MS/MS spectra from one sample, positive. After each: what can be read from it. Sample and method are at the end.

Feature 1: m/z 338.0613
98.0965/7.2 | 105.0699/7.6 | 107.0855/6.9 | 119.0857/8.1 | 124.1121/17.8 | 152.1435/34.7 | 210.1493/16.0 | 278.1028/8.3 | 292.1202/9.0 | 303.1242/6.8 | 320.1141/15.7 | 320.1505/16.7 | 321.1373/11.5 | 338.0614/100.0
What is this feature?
By mass alone: 124.1121 C8H14N+, 119.0857 C9H11+, 107.0855 C8H11+, 105.0699 C8H9+, 98.0965 C6H12N+. No formula scored well. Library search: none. Retention time: 4.2 min.

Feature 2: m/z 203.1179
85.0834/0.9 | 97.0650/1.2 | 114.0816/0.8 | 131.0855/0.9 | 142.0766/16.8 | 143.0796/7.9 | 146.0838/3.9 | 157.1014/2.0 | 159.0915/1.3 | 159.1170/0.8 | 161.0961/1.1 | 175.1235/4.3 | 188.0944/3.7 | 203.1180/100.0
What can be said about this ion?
Neutral losses: CO to 175.1235. By mass alone: 159.0915 C10H11N2+, 157.1014 C12H13+, 131.0855 C10H11+, 97.0650 C6H9O+. No formula scored well. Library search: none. Retention time: 4.3 min.

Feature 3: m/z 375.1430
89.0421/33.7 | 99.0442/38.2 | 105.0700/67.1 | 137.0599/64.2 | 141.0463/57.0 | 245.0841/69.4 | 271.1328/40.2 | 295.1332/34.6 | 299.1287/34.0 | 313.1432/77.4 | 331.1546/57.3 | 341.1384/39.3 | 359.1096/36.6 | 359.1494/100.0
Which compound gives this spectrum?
Likely formula C18H24O7 ([M+Na]+, ion C18H24NaO7+). This ion alone may not settle the call. Retention time: 5.3 min.
Annotated peaks: m/z 359.1096 C17H20NaO7+ (loss of CH4) | m/z 299.1287 C18H19O4+ (loss of H5NaO3) | m/z 271.1328 C17H19O3+ (loss of CH5NaO4) | m/z 137.0599 C8H9O2+ | m/z 105.0700 C8H9+ | m/z 99.0442 C5H7O2+

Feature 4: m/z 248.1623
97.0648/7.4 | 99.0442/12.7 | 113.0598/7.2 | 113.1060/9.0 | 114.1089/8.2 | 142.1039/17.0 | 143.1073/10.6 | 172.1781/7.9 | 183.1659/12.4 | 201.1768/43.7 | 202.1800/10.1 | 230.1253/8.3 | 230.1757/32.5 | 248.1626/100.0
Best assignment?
Composition C13H23NNaO2+; not identified further. This ion alone may not settle the call. Retention time: 7.5 min.

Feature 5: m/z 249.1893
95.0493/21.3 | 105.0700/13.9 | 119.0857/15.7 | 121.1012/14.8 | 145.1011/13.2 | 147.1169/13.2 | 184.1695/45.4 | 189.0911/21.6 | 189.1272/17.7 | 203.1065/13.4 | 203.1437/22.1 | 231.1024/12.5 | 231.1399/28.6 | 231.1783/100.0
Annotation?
Neutral losses: H2O to 231.1783. No formula scored well. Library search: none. Retention time: 7.9 min.

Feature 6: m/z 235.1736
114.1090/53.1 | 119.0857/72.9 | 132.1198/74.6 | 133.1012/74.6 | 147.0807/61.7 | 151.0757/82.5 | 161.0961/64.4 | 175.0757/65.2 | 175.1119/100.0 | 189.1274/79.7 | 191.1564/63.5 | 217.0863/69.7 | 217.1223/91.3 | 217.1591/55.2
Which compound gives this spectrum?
No formula scored well. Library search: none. Retention time: 8.0 min.

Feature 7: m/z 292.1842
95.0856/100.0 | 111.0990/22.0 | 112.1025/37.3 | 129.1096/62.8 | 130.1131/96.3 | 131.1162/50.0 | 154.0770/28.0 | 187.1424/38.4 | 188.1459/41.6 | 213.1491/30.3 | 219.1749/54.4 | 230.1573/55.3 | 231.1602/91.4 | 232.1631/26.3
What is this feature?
By mass alone: 95.0856 C7H11+. No formula scored well. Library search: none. Retention time: 8.0 min.

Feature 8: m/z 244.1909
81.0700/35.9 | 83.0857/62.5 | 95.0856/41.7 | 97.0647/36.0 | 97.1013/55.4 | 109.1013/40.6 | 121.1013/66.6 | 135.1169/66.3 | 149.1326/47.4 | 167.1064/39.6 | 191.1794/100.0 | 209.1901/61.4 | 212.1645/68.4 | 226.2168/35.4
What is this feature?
Likely formula C13H25NO3 ([M+H]+, ion C13H26NO3+). Retention time: 8.3 min.
Annotated peaks: m/z 212.1645 C12H22NO2+ (loss of CH4O) | m/z 167.1064 C10H15O2+ (loss of C3H11NO) | m/z 149.1326 C11H17+ (loss of C2H9NO3) | m/z 135.1169 C10H15+ (loss of C3H11NO3) | m/z 121.1013 C9H13+ (loss of C4H13NO3) | m/z 109.1013 C8H13+ (loss of C5H13NO3) | m/z 97.1013 C7H13+ (loss of C6H13NO3) | m/z 97.0647 C6H9O+ (loss of C7H17NO2) | m/z 95.0856 C7H11+ (loss of C6H15NO3) | m/z 83.0857 C6H11+ (loss of C7H15NO3) | m/z 81.0700 C6H9+ (loss of C7H17NO3)

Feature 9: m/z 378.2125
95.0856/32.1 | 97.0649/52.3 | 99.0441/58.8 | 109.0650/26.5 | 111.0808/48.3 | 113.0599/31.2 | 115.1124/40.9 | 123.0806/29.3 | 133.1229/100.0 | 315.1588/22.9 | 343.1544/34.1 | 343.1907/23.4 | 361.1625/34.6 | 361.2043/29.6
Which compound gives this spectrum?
Best ion formula, uncertain: C17H32NO8+. Retention time: 8.4 min.
Annotated peaks: m/z 133.1229 C7H17O2+ | m/z 115.1124 C7H15O+ | m/z 113.0599 C6H9O2+ | m/z 111.0808 C7H11O+ | m/z 109.0650 C7H9O+ | m/z 99.0441 C5H7O2+ | m/z 97.0649 C6H9O+ | m/z 95.0856 C7H11+

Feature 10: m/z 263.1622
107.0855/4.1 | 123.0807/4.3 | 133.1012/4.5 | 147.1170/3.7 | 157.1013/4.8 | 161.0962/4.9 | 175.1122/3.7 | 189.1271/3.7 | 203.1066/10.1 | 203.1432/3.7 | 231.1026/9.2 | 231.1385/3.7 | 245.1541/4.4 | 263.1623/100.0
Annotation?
Composition C14H24NaO3+; not identified further. This ion alone may not settle the call. Retention time: 9.1 min.
Annotated peaks: m/z 263.1623 C14H24NaO3+ precursor | m/z 203.1432 C14H19O+ (loss of H5NaO2) | m/z 189.1271 C13H17O+ (loss of CH7NaO2) | m/z 175.1122 C12H15O+ (loss of C2H9NaO2) | m/z 161.0962 C11H13O+ (loss of C3H11NaO2) | m/z 157.1013 C12H13+ (loss of C2H11NaO3) | m/z 147.1170 C11H15+ (loss of C3H9NaO3) | m/z 133.1012 C10H13+ (loss of C4H11NaO3) | m/z 107.0855 C8H11+ (loss of C6H13NaO3)

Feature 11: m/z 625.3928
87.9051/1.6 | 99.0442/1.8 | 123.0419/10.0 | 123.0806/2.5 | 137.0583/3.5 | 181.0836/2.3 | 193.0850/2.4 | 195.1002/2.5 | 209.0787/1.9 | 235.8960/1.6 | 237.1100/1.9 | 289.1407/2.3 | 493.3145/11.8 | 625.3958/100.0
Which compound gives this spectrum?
Likely formula C32H58O10 ([M+Na]+, ion C32H58NaO10+). This ion alone may not settle the call. Retention time: 10.0 min.
Annotated peaks: m/z 625.3958 C32H58NaO10+ precursor | m/z 493.3145 C26H46NaO7+ (loss of C6H12O3) | m/z 289.1407 C15H22NaO4+ | m/z 237.1100 C11H18NaO4+ | m/z 209.0787 C9H14NaO4+ | m/z 195.1002 C9H16NaO3+ | m/z 181.0836 C8H14NaO3+ | m/z 137.0583 C6H10NaO2+ | m/z 123.0419 C5H8NaO2+ | m/z 99.0442 C5H7O2+

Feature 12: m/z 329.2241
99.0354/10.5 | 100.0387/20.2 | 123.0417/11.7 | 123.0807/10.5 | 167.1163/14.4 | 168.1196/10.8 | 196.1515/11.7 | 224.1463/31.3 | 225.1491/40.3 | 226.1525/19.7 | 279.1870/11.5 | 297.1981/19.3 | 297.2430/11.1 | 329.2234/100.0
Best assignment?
Neutral losses: CH4O to 297.1981. No formula scored well. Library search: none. Retention time: 10.0 min.

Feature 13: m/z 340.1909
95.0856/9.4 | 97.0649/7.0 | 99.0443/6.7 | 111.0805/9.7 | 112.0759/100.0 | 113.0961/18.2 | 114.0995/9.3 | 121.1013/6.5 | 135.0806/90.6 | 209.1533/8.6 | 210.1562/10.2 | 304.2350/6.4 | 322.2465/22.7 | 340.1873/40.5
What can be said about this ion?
Best ion formula, uncertain: C21H26NO3+. Retention time: 10.2 min.
Annotated peaks: m/z 340.1873 C21H26NO3+ precursor | m/z 209.1533 C13H21O2+ (loss of C8H5NO) | m/z 135.0806 C9H11O+ | m/z 121.1013 C9H13+ | m/z 113.0961 C7H13O+ | m/z 112.0759 C6H10NO+ | m/z 111.0805 C7H11O+ | m/z 99.0443 C5H7O2+ | m/z 97.0649 C6H9O+ | m/z 95.0856 C7H11+

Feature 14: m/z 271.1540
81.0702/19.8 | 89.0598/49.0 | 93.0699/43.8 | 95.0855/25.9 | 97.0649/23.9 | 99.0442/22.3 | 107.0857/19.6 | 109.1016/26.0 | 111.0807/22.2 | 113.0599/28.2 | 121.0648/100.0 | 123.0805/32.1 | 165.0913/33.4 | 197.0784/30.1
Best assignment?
Best ion formula, uncertain: C14H23O5+. May be an in-source fragment. Retention time: 10.5 min.
Annotated peaks: m/z 165.0913 C10H13O2+ (loss of C4H10O3) | m/z 121.0648 C8H9O+ (loss of C6H14O4) | m/z 113.0599 C6H9O2+ (loss of C8H14O3) | m/z 111.0807 C7H11O+ (loss of C7H12O4) | m/z 109.1016 C8H13+ (loss of C6H10O5) | m/z 107.0857 C8H11+ (loss of C6H12O5) | m/z 99.0442 C5H7O2+ (loss of C9H16O3) | m/z 97.0649 C6H9O+ (loss of C8H14O4) | m/z 95.0855 C7H11+ (loss of C7H12O5) | m/z 93.0699 C7H9+ (loss of C7H14O5) | m/z 89.0598 C4H9O2+ (loss of C10H14O3) | m/z 81.0702 C6H9+ (loss of C8H14O5)

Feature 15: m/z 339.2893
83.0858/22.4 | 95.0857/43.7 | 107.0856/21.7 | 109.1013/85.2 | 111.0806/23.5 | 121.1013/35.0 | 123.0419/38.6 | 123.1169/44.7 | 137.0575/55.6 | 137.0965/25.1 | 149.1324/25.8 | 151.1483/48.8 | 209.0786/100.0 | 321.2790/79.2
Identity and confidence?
Composition C21H39O3+; not identified further. Retention time: 10.8 min.
Annotated peaks: m/z 321.2790 C21H37O2+ (loss of H2O) | m/z 151.1483 C11H19+ (loss of C10H20O3) | m/z 149.1324 C11H17+ (loss of C10H22O3) | m/z 137.0965 C9H13O+ | m/z 123.1169 C9H15+ | m/z 121.1013 C9H13+ | m/z 111.0806 C7H11O+ | m/z 109.1013 C8H13+ | m/z 107.0856 C8H11+ | m/z 95.0857 C7H11+ | m/z 83.0858 C6H11+

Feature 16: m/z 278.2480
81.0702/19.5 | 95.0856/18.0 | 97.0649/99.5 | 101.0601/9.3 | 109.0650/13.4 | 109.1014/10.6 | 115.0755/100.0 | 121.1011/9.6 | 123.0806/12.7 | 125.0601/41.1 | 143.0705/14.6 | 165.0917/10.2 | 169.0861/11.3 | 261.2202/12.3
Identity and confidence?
Composition C18H32NO+; not identified further. A better scan would help confirm this. Retention time: 11.1 min.

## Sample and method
Source given for the study: environmental samples
Acquired on: Q Exactive
Preparation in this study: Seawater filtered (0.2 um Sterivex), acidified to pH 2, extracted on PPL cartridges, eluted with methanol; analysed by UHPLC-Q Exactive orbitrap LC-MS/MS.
Setting: dark incubation experiment
Extract: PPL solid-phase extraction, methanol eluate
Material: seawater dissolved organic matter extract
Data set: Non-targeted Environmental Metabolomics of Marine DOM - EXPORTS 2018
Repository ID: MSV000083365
